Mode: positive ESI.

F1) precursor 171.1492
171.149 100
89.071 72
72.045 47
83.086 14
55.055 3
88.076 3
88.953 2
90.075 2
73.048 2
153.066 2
C9H19N2O+; most likely C9H18N2O as [M+H]+. No structure assigned. (p = 0.89). tR 28.9 min.
Chance of each structure for C9H18N2O [M+H]+: 3-Cyclohexyl-1,1-dimethylurea, CN(C)C(=O)NC1CCCCC1: 0.14 | something else: 0.86
Peak formulas, by exact mass: m/z 55.055 C4H7+ | m/z 72.045 C3H6NO+ loss of C6H13N | m/z 83.086 C6H11+ loss of C3H8N2O | m/z 88.076 C4H10NO+ loss of C5H9N | m/z 89.071 C3H9N2O+ loss of C6H10 | m/z 171.149 C9H19N2O+ precursor

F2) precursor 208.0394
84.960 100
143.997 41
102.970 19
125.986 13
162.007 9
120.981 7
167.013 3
Likely calcium adduct ion: CaC7H10N3O2+. (p = 0.80). tR 28.9 min.

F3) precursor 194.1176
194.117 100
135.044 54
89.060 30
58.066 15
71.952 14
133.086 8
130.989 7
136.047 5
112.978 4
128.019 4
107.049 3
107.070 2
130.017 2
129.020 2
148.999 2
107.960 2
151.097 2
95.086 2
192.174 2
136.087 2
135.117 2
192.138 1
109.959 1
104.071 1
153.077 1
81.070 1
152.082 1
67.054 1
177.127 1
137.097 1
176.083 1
Tentative composition C11H16NO2+. The call may need more than this one scan. (p = 0.84). tR 28.9 min.
Chance of each structure for C11H16NO2 [M]+: (4-carboxyphenyl)methyl-trimethylazanium, C[N+](C)(C)Cc1ccc(C(=O)O)cc1: 0.11 | something else: 0.89
Peak formulas, by exact mass: m/z 58.066 C3H8N+ | m/z 107.049 C7H7O+ loss of C4H9NO | m/z 135.044 C8H7O2+ loss of C3H9N | m/z 194.117 C11H16NO2+ precursor

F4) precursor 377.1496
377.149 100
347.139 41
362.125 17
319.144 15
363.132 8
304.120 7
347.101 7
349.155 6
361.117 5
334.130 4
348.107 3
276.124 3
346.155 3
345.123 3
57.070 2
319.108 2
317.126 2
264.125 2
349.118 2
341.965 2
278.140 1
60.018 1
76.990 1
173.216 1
Tentative composition C22H21N2O4+. (p = 0.52). tR 28.9 min.
Chance of each structure for C22H20N2O4 [M+H]+: COc1ccccc1C1=C2C(=O)N(C)C(c3ccccc3OC)=C2C(=O)N1C: 0.14 | something else: 0.86
Peak formulas, by exact mass: m/z 57.070 C4H9+ | m/z 304.120 C19H16N2O2+• | m/z 319.108 C19H15N2O3+ loss of C3H6O | m/z 319.144 C20H19N2O2+ loss of C2H2O2 | m/z 345.123 C21H17N2O3+ loss of CH4O | m/z 347.101 C20H15N2O4+ loss of C2H6 | m/z 347.139 C21H19N2O3+ loss of CH2O | m/z 349.118 C20H17N2O4+ loss of C2H4 | m/z 349.155 C21H21N2O3+ loss of CO | m/z 361.117 C21H17N2O4+ loss of CH4 | m/z 362.125 C21H18N2O4+• | m/z 377.149 C22H21N2O4+ precursor

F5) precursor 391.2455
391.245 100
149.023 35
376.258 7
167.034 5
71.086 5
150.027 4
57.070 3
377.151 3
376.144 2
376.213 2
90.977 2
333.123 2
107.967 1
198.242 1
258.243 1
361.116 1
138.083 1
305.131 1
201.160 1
Low-mass fragments fit 71.086 C5H11+, 57.070 C4H9+. Formula: undetermined. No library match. tR 28.9 min.

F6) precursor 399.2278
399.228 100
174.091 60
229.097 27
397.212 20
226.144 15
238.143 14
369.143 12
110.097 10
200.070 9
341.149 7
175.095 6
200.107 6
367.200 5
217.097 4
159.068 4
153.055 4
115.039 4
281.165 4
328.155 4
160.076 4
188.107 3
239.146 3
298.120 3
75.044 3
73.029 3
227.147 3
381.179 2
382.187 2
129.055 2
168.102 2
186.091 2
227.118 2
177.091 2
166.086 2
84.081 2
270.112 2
[M+H]+ of C23H30N2O4; best candidate, uncertain: Mitragynine, CCC1CN2CCc3c([nH]c4cccc(OC)c34)C2CC1C(=COC)C(=O)OC. Likely class: Corynanthean-type alkaloids. (p = 0.50). tR 28.9 min.
Chance of each structure for C23H30N2O4 [M+H]+: Mitragynine, CCC1CN2CCc3c([nH]c4cccc(OC)c34)C2CC1C(=COC)C(=O)OC: 0.50 | something else: 0.50
Peak formulas, by exact mass: m/z 73.029 C3H5O2+ | m/z 75.044 C3H7O2+ | m/z 110.097 C7H12N+ | m/z 115.039 C5H7O3+ | m/z 153.055 C8H9O3+ | m/z 160.076 C10H10NO+ | m/z 174.091 C11H12NO+ | m/z 188.107 C12H14NO+ | m/z 200.070 C12H10NO2+ | m/z 200.107 C13H14NO+ | m/z 217.097 C12H13N2O2+ | m/z 226.144 C12H20NO3+ | m/z 229.097 C13H13N2O2+ | m/z 238.143 C13H20NO3+ | m/z 281.165 C18H21N2O+ | m/z 328.155 C19H22NO4+ loss of C4H9N | m/z 341.149 C19H21N2O4+ loss of C4H10 | m/z 367.200 C22H27N2O3+ loss of CH4O | m/z 399.228 C23H31N2O4+ precursor

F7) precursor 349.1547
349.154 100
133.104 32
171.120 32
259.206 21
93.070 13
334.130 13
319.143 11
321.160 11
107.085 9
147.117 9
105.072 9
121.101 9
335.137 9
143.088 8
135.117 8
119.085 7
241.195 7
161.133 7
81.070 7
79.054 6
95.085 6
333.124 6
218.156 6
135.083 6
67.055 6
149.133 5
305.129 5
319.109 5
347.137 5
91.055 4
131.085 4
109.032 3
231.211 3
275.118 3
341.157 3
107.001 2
Tentative composition C21H21N2O3+. This scan alone may not settle the call. tR 28.9 min.

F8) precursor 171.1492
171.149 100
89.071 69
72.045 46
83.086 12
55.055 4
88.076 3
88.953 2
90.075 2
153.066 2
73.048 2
C9H19N2O+; most likely C9H18N2O as [M+H]+. No structure assigned. (p = 0.90). tR 28.9 min.
Chance of each structure for C9H18N2O [M+H]+: 3-Cyclohexyl-1,1-dimethylurea, CN(C)C(=O)NC1CCCCC1: 0.14 | something else: 0.86
Peak formulas, by exact mass: m/z 55.055 C4H7+ | m/z 72.045 C3H6NO+ loss of C6H13N | m/z 83.086 C6H11+ loss of C3H8N2O | m/z 88.076 C4H10NO+ loss of C5H9N | m/z 89.071 C3H9N2O+ loss of C6H10 | m/z 171.149 C9H19N2O+ precursor

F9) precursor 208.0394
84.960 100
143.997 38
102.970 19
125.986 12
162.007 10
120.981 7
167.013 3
Likely calcium adduct ion: CaC7H10N3O2+. (p = 0.80). tR 28.9 min.

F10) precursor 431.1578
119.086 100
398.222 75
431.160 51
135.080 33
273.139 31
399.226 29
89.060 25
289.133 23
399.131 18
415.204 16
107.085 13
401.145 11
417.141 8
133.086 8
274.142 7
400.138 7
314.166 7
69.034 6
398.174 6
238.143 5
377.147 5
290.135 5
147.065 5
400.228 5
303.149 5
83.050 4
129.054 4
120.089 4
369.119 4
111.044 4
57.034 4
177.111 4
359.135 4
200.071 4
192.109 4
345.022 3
C23H24N2NaO5+; most likely C23H24N2O5 as [M+Na]+. No structure assigned. Another ion of the same compound would help confirm this. (p = 0.74). tR 28.9 min.
Peak formulas, by exact mass: m/z 69.034 C4H5O+ | m/z 83.050 C5H7O+ | m/z 107.085 C8H11+ | m/z 111.044 C6H7O2+ | m/z 119.086 C9H11+ | m/z 129.054 C6H9O3+ | m/z 135.080 C9H11O+ | m/z 147.065 C6H11O4+ | m/z 273.139 C19H17N2+ | m/z 369.119 C21H18N2NaO3+ loss of C2H6O2 | m/z 377.147 C20H22N2NaO4+ loss of C3H2O | m/z 399.131 C22H20N2NaO4+ loss of CH4O | m/z 417.141 C22H22N2NaO5+ loss of CH2 | m/z 431.160 C23H24N2NaO5+ precursor

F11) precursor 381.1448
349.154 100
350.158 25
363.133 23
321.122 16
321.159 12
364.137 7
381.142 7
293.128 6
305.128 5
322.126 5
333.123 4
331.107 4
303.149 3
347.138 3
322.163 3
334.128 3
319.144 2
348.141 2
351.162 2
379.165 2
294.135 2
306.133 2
C21H21N2O5+; most likely C21H20N2O5 as [M+H]+. No structure assigned. tR 28.9 min.

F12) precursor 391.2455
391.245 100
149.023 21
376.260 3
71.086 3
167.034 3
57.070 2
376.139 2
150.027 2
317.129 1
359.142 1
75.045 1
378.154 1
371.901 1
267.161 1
Tentative composition C21H36NaO5+. The call may need more than this one scan. (p = 0.69). tR 28.9 min.
Chance of each structure for C21H36O5 [M+Na]+: 1,2r-diacetoxy-4r-hydroxy-n-heptadeca-16-yne, C#CCCCCCCCCCCCC(O)CC(COC(C)=O)OC(C)=O: 0.06 | [(2R,4R)-2-acetyloxy-1-hydroxyheptadec-16-yn-4-yl] acetate, C#CCCCCCCCCCCCC(CC(CO)OC(C)=O)OC(C)=O: 0.06 | 1,4r-diacetoxy-2r-hydroxy-n-heptadec-16-yne, C#CCCCCCCCCCCCC(CC(O)COC(C)=O)OC(C)=O: 0.03 | something else: 0.85
Peak formulas, by exact mass: m/z 57.070 C4H9+ | m/z 71.086 C5H11+ | m/z 149.023 C8H5O3+ | m/z 167.034 C8H7O4+ | m/z 391.245 C21H36NaO5+ precursor

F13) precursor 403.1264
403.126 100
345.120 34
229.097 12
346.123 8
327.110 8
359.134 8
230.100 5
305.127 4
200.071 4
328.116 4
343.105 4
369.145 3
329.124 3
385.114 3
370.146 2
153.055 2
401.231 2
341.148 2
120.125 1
Tentative composition C21H20N2NaO5+. (p = 0.72). tR 29.0 min.
Peak formulas, by exact mass: m/z 153.055 C8H9O3+ | m/z 200.071 C12H10NO2+ | m/z 229.097 C13H13N2O2+ | m/z 327.110 C19H16N2NaO2+ loss of C2H4O3 | m/z 343.105 C19H16N2NaO3+ loss of C2H4O2 | m/z 345.120 C19H18N2NaO3+ loss of C2H2O2 | m/z 403.126 C21H20N2NaO5+ precursor

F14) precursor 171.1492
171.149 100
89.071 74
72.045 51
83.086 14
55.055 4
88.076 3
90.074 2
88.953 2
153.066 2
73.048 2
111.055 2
C9H19N2O+; most likely C9H18N2O as [M+H]+. No structure assigned. (p = 0.89). tR 29.0 min.
Chance of each structure for C9H18N2O [M+H]+: 3-Cyclohexyl-1,1-dimethylurea, CN(C)C(=O)NC1CCCCC1: 0.14 | something else: 0.86
Peak formulas, by exact mass: m/z 55.055 C4H7+ | m/z 72.045 C3H6NO+ loss of C6H13N | m/z 83.086 C6H11+ loss of C3H8N2O | m/z 88.076 C4H10NO+ loss of C5H9N | m/z 89.071 C3H9N2O+ loss of C6H10 | m/z 171.149 C9H19N2O+ precursor

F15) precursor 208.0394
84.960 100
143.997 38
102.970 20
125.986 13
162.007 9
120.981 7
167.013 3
Likely calcium adduct ion: CaC7H10N3O2+. (p = 0.80). tR 29.0 min.

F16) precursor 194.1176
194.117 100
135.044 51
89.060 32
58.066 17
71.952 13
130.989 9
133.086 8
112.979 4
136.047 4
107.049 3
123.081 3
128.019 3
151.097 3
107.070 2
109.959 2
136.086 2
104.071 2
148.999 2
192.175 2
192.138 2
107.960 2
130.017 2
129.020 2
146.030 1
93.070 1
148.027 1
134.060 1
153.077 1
Ion formula C11H16NO2+; adduct and structure open. This scan alone may not settle the call. (p = 0.98). tR 29.0 min.
Chance of each structure for C11H16NO2 [M]+: (4-carboxyphenyl)methyl-trimethylazanium, C[N+](C)(C)Cc1ccc(C(=O)O)cc1: 0.37 | something else: 0.63
Peak formulas, by exact mass: m/z 58.066 C3H8N+ | m/z 107.049 C7H7O+ loss of C4H9NO | m/z 123.081 C8H11O+ loss of C3H5NO | m/z 135.044 C8H7O2+ loss of C3H9N | m/z 194.117 C11H16NO2+ precursor

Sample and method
Sample origin: Mitragyna speciosa
Mass spectrometer: Q Exactive Plus
Material: leaf
Strain: red vein
Method: positive mode, Q Exactive Plus
Project: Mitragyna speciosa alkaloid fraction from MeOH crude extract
